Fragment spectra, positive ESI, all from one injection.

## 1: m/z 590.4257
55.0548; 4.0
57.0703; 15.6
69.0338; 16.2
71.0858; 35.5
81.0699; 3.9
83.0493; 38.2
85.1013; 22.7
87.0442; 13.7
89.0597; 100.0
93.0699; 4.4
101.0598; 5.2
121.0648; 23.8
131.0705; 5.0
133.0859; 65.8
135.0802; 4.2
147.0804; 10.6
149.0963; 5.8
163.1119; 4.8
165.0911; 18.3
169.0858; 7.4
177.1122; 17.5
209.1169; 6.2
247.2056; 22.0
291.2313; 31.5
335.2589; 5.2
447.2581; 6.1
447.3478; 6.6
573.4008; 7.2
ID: Tentatively CCCCCCCCCc1ccc(OCCOCCOCCOCCOCCOCCOCCOCCO)cc1 or a related isomer (C31H56O9, [M+NH4]+). Class: Phenol ethers. Retention 285 s.
Peak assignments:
- 55.0548 C4H7+
- 57.0703 C4H9+
- 69.0338 C4H5O+
- 71.0858 C5H11+
- 83.0493 C5H7O+
- 85.1013 C6H13+
- 87.0442 C4H7O2+
- 93.0699 C7H9+
- 101.0598 C5H9O2+
- 121.0648 C8H9O+
- 131.0705 C6H11O3+
- 135.0802 C9H11O+
- 147.0804 C10H11O+
- 149.0963 C10H13O+
- 163.1119 C11H15O+
- 165.0911 C10H13O2+
- 169.0858 C9H13O3+
- 209.1169 C12H17O3+
- 247.2056 C17H27O+
- 291.2313 C19H31O2+
- 447.2581 C22H39O9+
- 447.3478 C28H47O4+
- 573.4008 C31H57O9+ loss of NH3
Possible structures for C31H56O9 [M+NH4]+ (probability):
- CCCCCCCCCc1ccc(OCCOCCOCCOCCOCCOCCOCCOCCO)cc1: 0.42
- CCCCCCC(C)(C)c1ccc(OCCOCCOCCOCCOCCOCCOCCOCCO)cc1: 0.07
- CCC(C)CCC(CC)c1ccc(OCCOCCOCCOCCOCCOCCOCCOCCO)cc1: 0.03
- not listed: 0.48

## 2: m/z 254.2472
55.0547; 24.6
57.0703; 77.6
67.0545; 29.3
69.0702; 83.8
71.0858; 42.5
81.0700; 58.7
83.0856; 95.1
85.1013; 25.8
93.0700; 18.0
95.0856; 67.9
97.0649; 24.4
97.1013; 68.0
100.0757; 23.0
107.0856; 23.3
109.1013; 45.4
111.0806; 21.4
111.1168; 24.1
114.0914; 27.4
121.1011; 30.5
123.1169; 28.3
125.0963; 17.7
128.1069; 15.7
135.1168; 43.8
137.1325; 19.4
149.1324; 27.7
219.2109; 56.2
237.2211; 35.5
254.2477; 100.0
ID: Likely formula C16H31NO ([M+H]+, ion C16H32NO+). Class: Fatty Acyls. Retention 292 s.
Peak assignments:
- 55.0547 C4H7+
- 57.0703 C4H9+
- 67.0545 C5H7+
- 69.0702 C5H9+
- 71.0858 C5H11+
- 81.0700 C6H9+
- 83.0856 C6H11+
- 85.1013 C6H13+
- 93.0700 C7H9+
- 95.0856 C7H11+
- 97.0649 C6H9O+
- 97.1013 C7H13+
- 100.0757 C5H10NO+
- 107.0856 C8H11+
- 109.1013 C8H13+
- 111.0806 C7H11O+
- 111.1168 C8H15+
- 114.0914 C6H12NO+
- 121.1011 C9H13+
- 123.1169 C9H15+
- 125.0963 C8H13O+
- 128.1069 C7H14NO+
- 135.1168 C10H15+
- 137.1325 C10H17+
- 219.2109 C16H27+ loss of H2O + NH3
- 237.2211 C16H29O+ loss of NH3
- 254.2477 precursor

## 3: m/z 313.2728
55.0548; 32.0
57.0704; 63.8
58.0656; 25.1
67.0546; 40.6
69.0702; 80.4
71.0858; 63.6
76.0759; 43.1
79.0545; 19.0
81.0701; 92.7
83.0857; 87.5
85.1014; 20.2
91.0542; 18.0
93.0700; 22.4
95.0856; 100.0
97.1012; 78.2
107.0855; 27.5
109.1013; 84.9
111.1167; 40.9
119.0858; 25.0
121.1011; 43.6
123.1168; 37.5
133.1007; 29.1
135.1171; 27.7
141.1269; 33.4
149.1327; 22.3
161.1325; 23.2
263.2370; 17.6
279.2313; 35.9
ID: Likely formula C19H36O3 ([M+H]+, ion C19H37O3+). Class: Fatty Acyls. Retention 287 s.
Peak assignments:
- 55.0548 C4H7+
- 57.0704 C4H9+
- 67.0546 C5H7+
- 69.0702 C5H9+
- 71.0858 C5H11+
- 79.0545 C6H7+
- 81.0701 C6H9+
- 83.0857 C6H11+
- 85.1014 C6H13+
- 91.0542 C7H7+
- 93.0700 C7H9+
- 95.0856 C7H11+
- 97.1012 C7H13+
- 107.0855 C8H11+
- 109.1013 C8H13+
- 111.1167 C8H15+
- 119.0858 C9H11+
- 121.1011 C9H13+
- 123.1168 C9H15+
- 133.1007 C10H13+
- 135.1171 C10H15+
- 141.1269 C9H17O+
- 149.1327 C11H17+
- 161.1325 C12H17+
- 263.2370 C18H31O+ loss of CH6O2
- 279.2313 C18H31O2+ loss of CH6O

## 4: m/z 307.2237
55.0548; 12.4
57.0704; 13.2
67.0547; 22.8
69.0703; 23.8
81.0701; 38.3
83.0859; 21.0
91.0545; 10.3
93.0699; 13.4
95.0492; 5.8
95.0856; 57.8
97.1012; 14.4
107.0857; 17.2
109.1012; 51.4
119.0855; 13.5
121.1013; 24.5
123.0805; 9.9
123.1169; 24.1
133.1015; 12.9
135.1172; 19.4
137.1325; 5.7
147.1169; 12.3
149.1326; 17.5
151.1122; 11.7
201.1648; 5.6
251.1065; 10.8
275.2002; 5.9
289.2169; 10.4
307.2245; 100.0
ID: Ion formula probably C17H32NaO3+. Retention 282 s.
Peak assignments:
- 55.0548 C4H7+
- 57.0704 C4H9+
- 67.0547 C5H7+
- 69.0703 C5H9+
- 81.0701 C6H9+
- 83.0859 C6H11+
- 91.0545 C7H7+
- 93.0699 C7H9+
- 95.0492 C6H7O+
- 95.0856 C7H11+
- 97.1012 C7H13+
- 107.0857 C8H11+
- 109.1012 C8H13+
- 119.0855 C9H11+
- 121.1013 C9H13+
- 123.0805 C8H11O+
- 123.1169 C9H15+
- 133.1015 C10H13+
- 135.1172 C10H15+
- 137.1325 C10H17+
- 147.1169 C11H15+
- 149.1326 C11H17+
- 151.1122 C10H15O+
- 201.1648 C15H21+
- 307.2245 precursor

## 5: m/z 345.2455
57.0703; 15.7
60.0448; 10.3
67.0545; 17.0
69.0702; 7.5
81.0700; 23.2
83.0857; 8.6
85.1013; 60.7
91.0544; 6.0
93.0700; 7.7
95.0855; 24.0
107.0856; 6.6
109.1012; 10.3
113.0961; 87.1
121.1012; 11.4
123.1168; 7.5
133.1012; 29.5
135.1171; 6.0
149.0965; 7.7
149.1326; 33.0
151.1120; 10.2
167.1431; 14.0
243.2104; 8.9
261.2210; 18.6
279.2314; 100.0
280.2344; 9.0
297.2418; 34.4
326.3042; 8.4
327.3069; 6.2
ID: Ion formula probably C19H37O3S+. This scan alone may not settle the call. Retention 290 s.
Peak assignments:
- 57.0703 C4H9+
- 67.0545 C5H7+
- 69.0702 C5H9+
- 81.0700 C6H9+
- 83.0857 C6H11+
- 85.1013 C6H13+
- 91.0544 C7H7+
- 93.0700 C7H9+
- 95.0855 C7H11+
- 107.0856 C8H11+
- 109.1012 C8H13+
- 113.0961 C7H13O+
- 121.1012 C9H13+
- 123.1168 C9H15+
- 133.1012 C10H13+
- 135.1171 C10H15+
- 149.0965 C10H13O+
- 149.1326 C11H17+
- 151.1120 C10H15O+
- 167.1431 C11H19O+
- 243.2104 C18H27+
- 261.2210 C18H29O+ loss of CH8O2S
- 279.2314 C18H31O2+ loss of CH6OS
- 297.2418 C18H33O3+ loss of CH4S

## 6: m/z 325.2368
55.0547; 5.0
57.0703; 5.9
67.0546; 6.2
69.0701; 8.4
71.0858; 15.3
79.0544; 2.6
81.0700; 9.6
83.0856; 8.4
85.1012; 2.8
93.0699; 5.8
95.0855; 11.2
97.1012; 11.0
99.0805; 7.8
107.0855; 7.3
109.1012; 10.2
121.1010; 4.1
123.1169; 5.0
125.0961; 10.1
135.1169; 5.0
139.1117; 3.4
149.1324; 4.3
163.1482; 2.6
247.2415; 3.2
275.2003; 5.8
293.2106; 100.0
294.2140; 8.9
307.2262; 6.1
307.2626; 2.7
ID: Tentatively the lipid FA 18:3;O2 methyl ester (C19H32O4, [M+H]+). Retention 283 s.
Peak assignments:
- 55.0547 C4H7+
- 57.0703 C4H9+
- 67.0546 C5H7+
- 69.0701 C5H9+
- 71.0858 C5H11+
- 81.0700 C6H9+
- 83.0856 C6H11+
- 93.0699 C7H9+
- 95.0855 C7H11+
- 97.1012 C7H13+
- 99.0805 C6H11O+
- 107.0855 C8H11+
- 109.1012 C8H13+
- 121.1010 C9H13+
- 123.1169 C9H15+
- 125.0961 C8H13O+
- 135.1169 C10H15+
- 149.1324 C11H17+
- 275.2003 C18H27O2+ loss of CH6O2
- 293.2106 C18H29O3+ loss of CH4O
- 307.2262 C19H31O3+ loss of H2O

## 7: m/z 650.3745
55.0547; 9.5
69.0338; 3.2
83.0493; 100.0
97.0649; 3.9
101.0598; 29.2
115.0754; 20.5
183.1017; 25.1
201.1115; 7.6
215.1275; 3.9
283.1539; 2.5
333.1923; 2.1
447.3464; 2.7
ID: Likely formula C31H52O13 ([M+NH4]+, ion C31H56NO13+). Class: Carboxylic acids and derivatives. Retention 283 s.
Peak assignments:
- 55.0547 C4H7+
- 83.0493 C5H7O+
- 101.0598 C5H9O2+
- 115.0754 C6H11O2+
- 183.1017 C10H15O3+
- 201.1115 C10H17O4+
Possible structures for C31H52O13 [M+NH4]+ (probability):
- COC(=O)C(OC(=O)C(OC(=O)C(OC(=O)C(OC(=O)C(OC(=O)C(O)C(C)C)C(C)C)C(C)C)C(C)C)C(C)C)C(C)C: 0.10
- not listed: 0.90

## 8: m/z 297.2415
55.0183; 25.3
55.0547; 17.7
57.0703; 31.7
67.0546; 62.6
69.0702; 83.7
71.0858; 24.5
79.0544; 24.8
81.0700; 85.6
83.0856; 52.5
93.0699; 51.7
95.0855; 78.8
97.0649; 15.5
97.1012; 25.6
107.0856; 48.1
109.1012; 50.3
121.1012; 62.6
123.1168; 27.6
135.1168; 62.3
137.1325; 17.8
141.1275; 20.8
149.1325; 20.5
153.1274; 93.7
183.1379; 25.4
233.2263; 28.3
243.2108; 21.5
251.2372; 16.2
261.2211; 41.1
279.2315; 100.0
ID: Probably FA 18:2;O, C18H32O3, as [M+H]+. Retention 286 s.
Peak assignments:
- 55.0183 C3H3O+
- 55.0547 C4H7+
- 57.0703 C4H9+
- 67.0546 C5H7+
- 69.0702 C5H9+
- 71.0858 C5H11+
- 79.0544 C6H7+
- 81.0700 C6H9+
- 83.0856 C6H11+
- 93.0699 C7H9+
- 95.0855 C7H11+
- 97.0649 C6H9O+
- 97.1012 C7H13+
- 107.0856 C8H11+
- 109.1012 C8H13+
- 121.1012 C9H13+
- 123.1168 C9H15+
- 135.1168 C10H15+
- 137.1325 C10H17+
- 141.1275 C9H17O+
- 149.1325 C11H17+
- 153.1274 C10H17O+
- 183.1379 C11H19O2+
- 233.2263 C17H29+ loss of CH2O2 + H2O
- 243.2108 C18H27+ loss of 3 H2O
- 251.2372 C17H31O+ loss of CH2O2
- 261.2211 C18H29O+ loss of 2 H2O
- 279.2315 C18H31O2+ loss of H2O

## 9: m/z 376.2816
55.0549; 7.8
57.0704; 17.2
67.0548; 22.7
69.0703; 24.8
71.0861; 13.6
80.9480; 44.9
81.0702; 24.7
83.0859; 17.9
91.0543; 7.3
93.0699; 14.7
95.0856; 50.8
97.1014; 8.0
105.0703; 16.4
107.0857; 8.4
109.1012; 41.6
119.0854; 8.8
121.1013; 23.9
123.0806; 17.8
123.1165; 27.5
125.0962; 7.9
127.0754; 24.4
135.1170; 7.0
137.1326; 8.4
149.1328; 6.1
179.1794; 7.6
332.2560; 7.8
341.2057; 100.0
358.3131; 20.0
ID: Fragments with one fitting formula: 149.1328 C11H17+, 137.1326 C10H17+, 135.1170 C10H15+, 123.1165 C9H15+, 121.1013 C9H13+, 119.0854 C9H11+, 109.1012 C8H13+, 107.0857 C8H11+, 105.0703 C8H9+, 97.1014 C7H13+, 95.0856 C7H11+, 93.0699 C7H9+, 91.0543 C7H7+, 83.0859 C6H11+, 81.0702 C6H9+, 71.0861 C5H11+, 69.0703 C5H9+, 67.0548 C5H7+, 57.0704 C4H9+, 55.0549 C4H7+. Retention 288 s.

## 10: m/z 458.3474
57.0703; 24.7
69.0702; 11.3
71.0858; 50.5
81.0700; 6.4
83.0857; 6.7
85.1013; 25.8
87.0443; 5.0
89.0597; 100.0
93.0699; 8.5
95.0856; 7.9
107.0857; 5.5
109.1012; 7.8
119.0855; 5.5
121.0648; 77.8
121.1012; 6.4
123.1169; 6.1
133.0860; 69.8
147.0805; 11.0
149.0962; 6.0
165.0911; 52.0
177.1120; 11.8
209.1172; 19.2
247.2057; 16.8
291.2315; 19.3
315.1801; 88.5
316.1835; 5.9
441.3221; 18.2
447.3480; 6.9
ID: Tentatively CCCCCCCCCc1ccc(OCCOCCOCCOCCOCCO)cc1 or a related isomer (C25H44O6, [M+NH4]+). Class: Benzene and substituted derivatives. Retention 288 s.
Peak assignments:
- 57.0703 C4H9+
- 69.0702 C5H9+
- 71.0858 C5H11+
- 81.0700 C6H9+
- 83.0857 C6H11+
- 85.1013 C6H13+
- 87.0443 C4H7O2+
- 93.0699 C7H9+
- 95.0856 C7H11+
- 107.0857 C8H11+
- 109.1012 C8H13+
- 119.0855 C9H11+
- 121.0648 C8H9O+
- 121.1012 C9H13+
- 123.1169 C9H15+
- 147.0805 C10H11O+
- 149.0962 C10H13O+
- 165.0911 C10H13O2+
- 209.1172 C12H17O3+
- 247.2057 C17H27O+
- 315.1801 C16H27O6+
- 441.3221 C25H45O6+ loss of NH3
Possible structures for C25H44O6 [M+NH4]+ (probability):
- CCCCCCC(C)(C)c1ccc(OCCOCCOCCOCCOCCO)cc1: 0.28
- CCCCCCCCCc1ccc(OCCOCCOCCOCCOCCO)cc1: 0.14
- not listed: 0.58

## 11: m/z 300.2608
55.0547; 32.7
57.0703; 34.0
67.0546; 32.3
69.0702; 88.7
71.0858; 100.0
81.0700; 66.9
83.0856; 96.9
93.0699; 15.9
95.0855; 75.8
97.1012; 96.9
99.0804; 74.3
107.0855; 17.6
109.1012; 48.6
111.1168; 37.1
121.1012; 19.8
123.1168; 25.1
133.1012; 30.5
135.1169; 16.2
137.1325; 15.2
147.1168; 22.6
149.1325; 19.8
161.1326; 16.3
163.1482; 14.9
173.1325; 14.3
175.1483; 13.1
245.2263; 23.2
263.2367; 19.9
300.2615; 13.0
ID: Ion formula probably C18H35O3+. What was isolated is the M+1 isotope of that ion. Retention 290 s.

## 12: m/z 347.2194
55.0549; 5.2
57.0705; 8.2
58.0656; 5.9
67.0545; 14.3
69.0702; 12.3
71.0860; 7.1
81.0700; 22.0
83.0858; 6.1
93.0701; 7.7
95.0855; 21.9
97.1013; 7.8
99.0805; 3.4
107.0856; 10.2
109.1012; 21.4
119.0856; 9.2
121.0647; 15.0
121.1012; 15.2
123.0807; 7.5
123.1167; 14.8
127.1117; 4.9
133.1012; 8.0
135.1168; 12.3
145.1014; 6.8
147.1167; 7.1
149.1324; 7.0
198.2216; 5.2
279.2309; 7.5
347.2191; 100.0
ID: Fragments with one fitting formula: 149.1324 C11H17+, 147.1167 C11H15+, 145.1014 C11H13+, 135.1168 C10H15+, 133.1012 C10H13+, 123.1167 C9H15+, 123.0807 C8H11O+, 121.1012 C9H13+, 119.0856 C9H11+, 109.1012 C8H13+, 107.0856 C8H11+, 97.1013 C7H13+, 95.0855 C7H11+, 93.0701 C7H9+, 83.0858 C6H11+, 81.0700 C6H9+, 71.0860 C5H11+, 69.0702 C5H9+, 67.0545 C5H7+, 58.0656 C3H8N+, 57.0705 C4H9+, 55.0549 C4H7+. Retention 283 s.

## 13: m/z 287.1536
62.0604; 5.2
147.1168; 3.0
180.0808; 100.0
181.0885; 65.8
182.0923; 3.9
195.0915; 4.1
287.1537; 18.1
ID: Likely formula C20H18N2 ([M+H]+, ion C20H19N2+). Retention 282 s.
Peak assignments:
- 180.0808 C13H10N+
- 181.0885 C13H11N+•
- 195.0915 C13H11N2+ loss of C7H8
- 287.1537 precursor

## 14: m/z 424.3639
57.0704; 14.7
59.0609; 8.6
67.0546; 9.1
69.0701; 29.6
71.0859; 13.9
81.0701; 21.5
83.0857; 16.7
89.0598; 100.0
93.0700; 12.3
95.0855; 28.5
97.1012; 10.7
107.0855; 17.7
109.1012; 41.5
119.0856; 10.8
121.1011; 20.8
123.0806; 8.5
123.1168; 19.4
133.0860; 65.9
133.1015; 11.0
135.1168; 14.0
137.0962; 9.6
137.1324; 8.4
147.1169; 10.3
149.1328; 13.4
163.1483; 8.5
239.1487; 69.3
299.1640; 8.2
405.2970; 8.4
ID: Likely Laureth-5, CCCCCCCCCCCCOCCOCCOCCOCCOCCO or a close isomer (C22H46O6, [M+NH4]+). Class: Organooxygen compounds. Retention 293 s.
Peak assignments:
- 57.0704 C4H9+
- 67.0546 C5H7+
- 69.0701 C5H9+
- 71.0859 C5H11+
- 81.0701 C6H9+
- 83.0857 C6H11+
- 93.0700 C7H9+
- 95.0855 C7H11+
- 97.1012 C7H13+
- 107.0855 C8H11+
- 109.1012 C8H13+
- 119.0856 C9H11+
- 121.1011 C9H13+
- 123.0806 C8H11O+
- 123.1168 C9H15+
- 133.1015 C10H13+
- 135.1168 C10H15+
- 137.0962 C9H13O+
- 137.1324 C10H17+
- 147.1169 C11H15+
- 149.1328 C11H17+
- 163.1483 C12H19+
- 239.1487 C10H23O6+
Possible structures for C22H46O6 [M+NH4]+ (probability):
- Laureth-5, CCCCCCCCCCCCOCCOCCOCCOCCOCCO: 0.18
- CCCCCCCCCCC(C)OCCOCCOCCOCCOCCO: 0.08
- CCCCCCCCCC(CC)OCCOCCOCCOCCOCCO: 0.05
- not listed: 0.69

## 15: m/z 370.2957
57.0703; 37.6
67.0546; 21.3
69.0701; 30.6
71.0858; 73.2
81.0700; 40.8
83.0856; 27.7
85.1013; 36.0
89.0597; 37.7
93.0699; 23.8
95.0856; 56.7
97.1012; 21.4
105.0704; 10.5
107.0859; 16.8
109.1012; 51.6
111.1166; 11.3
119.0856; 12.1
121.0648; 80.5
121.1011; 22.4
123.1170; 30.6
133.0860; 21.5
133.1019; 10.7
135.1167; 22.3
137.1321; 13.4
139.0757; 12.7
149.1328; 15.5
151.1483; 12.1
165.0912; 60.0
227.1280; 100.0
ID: The ion is C21H40NO4+. This scan alone may not settle the call. Retention 285 s.
Peak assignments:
- 57.0703 C4H9+
- 67.0546 C5H7+
- 69.0701 C5H9+
- 71.0858 C5H11+
- 81.0700 C6H9+
- 83.0856 C6H11+
- 85.1013 C6H13+
- 93.0699 C7H9+
- 95.0856 C7H11+
- 97.1012 C7H13+
- 105.0704 C8H9+
- 107.0859 C8H11+
- 109.1012 C8H13+
- 111.1166 C8H15+
- 119.0856 C9H11+
- 121.0648 C8H9O+
- 121.1011 C9H13+
- 123.1170 C9H15+
- 133.1019 C10H13+
- 135.1167 C10H15+
- 137.1321 C10H17+
- 139.0757 C8H11O2+
- 149.1328 C11H17+
- 151.1483 C11H19+
- 165.0912 C10H13O2+
- 227.1280 C12H19O4+

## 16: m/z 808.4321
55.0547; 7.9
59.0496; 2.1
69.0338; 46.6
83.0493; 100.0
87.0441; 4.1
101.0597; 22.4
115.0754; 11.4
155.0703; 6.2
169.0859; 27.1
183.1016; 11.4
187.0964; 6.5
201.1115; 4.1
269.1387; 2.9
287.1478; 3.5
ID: Likely formula C38H62O17 ([M+NH4]+, ion C38H66NO17+). Retention 287 s.
Peak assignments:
- 55.0547 C4H7+
- 69.0338 C4H5O+
- 83.0493 C5H7O+
- 87.0441 C4H7O2+
- 101.0597 C5H9O2+
- 115.0754 C6H11O2+
- 155.0703 C8H11O3+
- 169.0859 C9H13O3+
- 183.1016 C10H15O3+
- 187.0964 C9H15O4+
- 201.1115 C10H17O4+

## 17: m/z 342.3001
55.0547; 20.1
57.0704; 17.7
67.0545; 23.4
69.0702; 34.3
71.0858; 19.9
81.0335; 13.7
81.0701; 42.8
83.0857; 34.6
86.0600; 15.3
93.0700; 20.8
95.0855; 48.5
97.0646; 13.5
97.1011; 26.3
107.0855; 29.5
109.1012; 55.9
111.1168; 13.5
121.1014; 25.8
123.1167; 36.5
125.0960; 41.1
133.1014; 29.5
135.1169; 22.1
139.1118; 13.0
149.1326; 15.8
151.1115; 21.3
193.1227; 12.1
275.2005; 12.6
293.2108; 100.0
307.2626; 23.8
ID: Likely formula C20H36O3 ([M+NH4]+, ion C20H40NO3+). Retention 284 s.
Peak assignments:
- 55.0547 C4H7+
- 57.0704 C4H9+
- 67.0545 C5H7+
- 69.0702 C5H9+
- 71.0858 C5H11+
- 81.0335 C5H5O+
- 81.0701 C6H9+
- 83.0857 C6H11+
- 93.0700 C7H9+
- 95.0855 C7H11+
- 97.0646 C6H9O+
- 97.1011 C7H13+
- 107.0855 C8H11+
- 109.1012 C8H13+
- 111.1168 C8H15+
- 121.1014 C9H13+
- 123.1167 C9H15+
- 125.0960 C8H13O+
- 133.1014 C10H13+
- 135.1169 C10H15+
- 139.1118 C9H15O+
- 149.1326 C11H17+
- 151.1115 C10H15O+
- 307.2626 C20H35O2+ loss of H2O + NH3

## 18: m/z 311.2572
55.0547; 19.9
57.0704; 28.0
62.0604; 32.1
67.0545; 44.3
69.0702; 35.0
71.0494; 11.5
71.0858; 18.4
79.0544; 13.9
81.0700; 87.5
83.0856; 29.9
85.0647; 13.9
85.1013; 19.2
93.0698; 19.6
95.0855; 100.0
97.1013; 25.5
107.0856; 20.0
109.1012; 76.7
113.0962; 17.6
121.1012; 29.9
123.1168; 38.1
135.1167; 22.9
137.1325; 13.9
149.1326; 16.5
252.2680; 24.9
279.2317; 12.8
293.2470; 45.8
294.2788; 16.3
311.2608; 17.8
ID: Probably FA 18:2;O methyl ester, C19H34O3, as [M+H]+. Retention 290 s.
Peak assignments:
- 55.0547 C4H7+
- 57.0704 C4H9+
- 67.0545 C5H7+
- 69.0702 C5H9+
- 71.0494 C4H7O+
- 71.0858 C5H11+
- 79.0544 C6H7+
- 81.0700 C6H9+
- 83.0856 C6H11+
- 85.0647 C5H9O+
- 85.1013 C6H13+
- 93.0698 C7H9+
- 95.0855 C7H11+
- 97.1013 C7H13+
- 107.0856 C8H11+
- 109.1012 C8H13+
- 113.0962 C7H13O+
- 121.1012 C9H13+
- 123.1168 C9H15+
- 135.1167 C10H15+
- 137.1325 C10H17+
- 149.1326 C11H17+
- 279.2317 C18H31O2+ loss of CH4O
- 293.2470 C19H33O2+ loss of H2O
- 311.2608 precursor

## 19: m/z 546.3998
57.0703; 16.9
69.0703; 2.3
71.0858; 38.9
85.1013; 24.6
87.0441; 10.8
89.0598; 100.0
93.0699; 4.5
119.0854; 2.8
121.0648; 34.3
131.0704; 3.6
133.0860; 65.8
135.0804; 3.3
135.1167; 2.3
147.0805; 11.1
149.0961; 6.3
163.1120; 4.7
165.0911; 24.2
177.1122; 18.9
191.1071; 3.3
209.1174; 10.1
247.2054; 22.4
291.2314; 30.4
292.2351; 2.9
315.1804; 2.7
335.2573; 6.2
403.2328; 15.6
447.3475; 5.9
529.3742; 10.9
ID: Tentatively CCCCCCCCCc1ccc(OCCOCCOCCOCCOCCOCCOCCO)cc1 or a related isomer (C29H52O8, [M+NH4]+). Class: Benzene and substituted derivatives. Retention 286 s.
Peak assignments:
- 57.0703 C4H9+
- 71.0858 C5H11+
- 85.1013 C6H13+
- 87.0441 C4H7O2+
- 93.0699 C7H9+
- 121.0648 C8H9O+
- 147.0805 C10H11O+
- 149.0961 C10H13O+
- 163.1120 C11H15O+
- 165.0911 C10H13O2+
- 209.1174 C12H17O3+
- 247.2054 C17H27O+
- 291.2314 C19H31O2+
- 403.2328 C20H35O8+
- 447.3475 C28H47O4+ loss of CH9NO4
- 529.3742 C29H53O8+ loss of NH3
Possible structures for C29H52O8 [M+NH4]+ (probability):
- CCCCCCCCCc1ccc(OCCOCCOCCOCCOCCOCCOCCO)cc1: 0.22
- CCCCCCC(C)(C)c1ccc(OCCOCCOCCOCCOCCOCCOCCO)cc1: 0.18
- not listed: 0.60

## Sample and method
Source given for the study: environmental samples
Acquired on: Q Exactive
Preparation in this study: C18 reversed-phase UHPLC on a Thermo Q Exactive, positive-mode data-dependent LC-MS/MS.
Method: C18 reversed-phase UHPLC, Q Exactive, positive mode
Study: EMP 500 Metabolomics
